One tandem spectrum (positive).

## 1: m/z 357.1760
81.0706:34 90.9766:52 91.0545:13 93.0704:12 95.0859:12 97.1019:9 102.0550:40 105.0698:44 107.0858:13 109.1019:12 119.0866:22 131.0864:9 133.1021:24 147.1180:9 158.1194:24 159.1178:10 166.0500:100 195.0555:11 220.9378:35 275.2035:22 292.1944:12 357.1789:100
Ion formula probably C18H26N2NaO4+. This ion alone may not settle the call. Retention time: 223 s.
Assigned peaks: 81.0706 C6H9+; 91.0545 C7H7+; 93.0704 C7H9+; 95.0859 C7H11+; 97.1019 C7H13+; 102.0550 C4H8NO2+; 105.0698 C8H9+; 107.0858 C8H11+; 109.1019 C8H13+; 131.0864 C10H11+; 133.1021 C10H13+; 159.1178 C12H15+; 166.0500 C8H8NO3+; 195.0555 C12H7N2O+; 357.1789 C18H26N2NaO4+ precursor

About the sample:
Species: Zea mays with Bacillus subtilis
Mass spectrometer: Q-Exactive
Preparation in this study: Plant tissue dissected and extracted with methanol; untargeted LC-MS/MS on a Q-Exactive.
Material: corn plant tissue
Extract: methanol
Treatment: Bacillus subtilis inoculation
Title: Corn-Bacillus Interaction V
Keywords: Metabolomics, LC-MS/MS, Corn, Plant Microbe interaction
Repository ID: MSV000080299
